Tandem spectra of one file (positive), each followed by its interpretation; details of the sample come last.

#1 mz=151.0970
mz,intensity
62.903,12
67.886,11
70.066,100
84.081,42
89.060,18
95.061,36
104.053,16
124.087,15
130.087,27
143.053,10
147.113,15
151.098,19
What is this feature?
Ion formula probably C7H11N4+. Observed at 634 s. Energy setting: 35.
Annotated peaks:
m/z 70.066 C4H8N+
m/z 84.081 C5H10N+
m/z 95.061 C5H7N2+
m/z 124.087 C6H10N3+
m/z 151.098 precursor

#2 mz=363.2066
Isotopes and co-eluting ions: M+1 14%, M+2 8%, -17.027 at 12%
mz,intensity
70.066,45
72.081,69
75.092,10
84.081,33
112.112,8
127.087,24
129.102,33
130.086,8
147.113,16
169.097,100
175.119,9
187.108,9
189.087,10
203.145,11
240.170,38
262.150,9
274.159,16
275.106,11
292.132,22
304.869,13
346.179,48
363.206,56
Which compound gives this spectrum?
Ion C15H31N4O4S+, likely [M+H]+ of C15H30N4O4S; structure open. Observed at 639 s. Energy setting: 35.
Annotated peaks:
m/z 70.066 C4H8N+
m/z 72.081 C4H10N+
m/z 75.092 C3H11N2+
m/z 84.081 C5H10N+
m/z 112.112 C7H14N+
m/z 127.087 C6H11N2O+
m/z 129.102 C6H13N2O+
m/z 130.086 C6H12NO2+
m/z 147.113 C6H15N2O2+
m/z 169.097 C8H13N2O2+
m/z 175.119 C6H15N4O2+
m/z 187.108 C8H15N2O3+
m/z 189.087 C7H13N2O4+
m/z 240.170 C12H22N3O2+
m/z 274.159 C12H24N3O2S+
m/z 275.106 C11H19N2O4S+
m/z 292.132 C11H22N3O4S+
m/z 346.179 C15H28N3O4S+
m/z 363.206 precursor

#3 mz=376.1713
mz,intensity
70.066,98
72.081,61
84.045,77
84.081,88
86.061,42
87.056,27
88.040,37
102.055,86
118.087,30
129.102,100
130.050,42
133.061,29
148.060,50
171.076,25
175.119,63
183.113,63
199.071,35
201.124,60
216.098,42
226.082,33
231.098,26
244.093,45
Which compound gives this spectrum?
Tentatively Glu-Val-Glu, CC(C)C(NC(=O)C(N)CCC(=O)O)C(=O)NC(CCC(=O)O)C(=O)O or a related isomer (C15H25N3O8, [M+H]+). The spectrum may be mixed. Observed at 634 s. Energy setting: 35.
Annotated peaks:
m/z 70.066 C4H8N+
m/z 72.081 C4H10N+
m/z 84.045 C4H6NO+
m/z 84.081 C5H10N+
m/z 86.061 C4H8NO+
m/z 87.056 C3H7N2O+
m/z 88.040 C3H6NO2+
m/z 102.055 C4H8NO2+
m/z 118.087 C5H12NO2+
m/z 129.102 C6H13N2O+
m/z 130.050 C5H8NO3+
m/z 133.061 C4H9N2O3+
m/z 148.060 C5H10NO4+
m/z 171.076 C7H11N2O3+
m/z 183.113 C9H15N2O2+
m/z 199.071 C8H11N2O4+
m/z 201.124 C9H17N2O3+
m/z 216.098 C8H14N3O4+
m/z 226.082 C9H12N3O4+
m/z 231.098 C9H15N2O5+
m/z 244.093 C9H14N3O5+

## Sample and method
Source: Bacteroides thetaiotaomicron
Acquired on: Thermo Q-Exactive HF
Study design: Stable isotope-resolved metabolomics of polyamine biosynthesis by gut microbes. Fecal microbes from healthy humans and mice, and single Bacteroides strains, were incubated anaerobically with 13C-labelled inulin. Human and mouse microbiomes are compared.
This injection: treatment: 13C-labelled inulin tracer; time: 24 h; strain: ATCC 29148; material: microbial cells; method: HILIC-HRMS
Dataset: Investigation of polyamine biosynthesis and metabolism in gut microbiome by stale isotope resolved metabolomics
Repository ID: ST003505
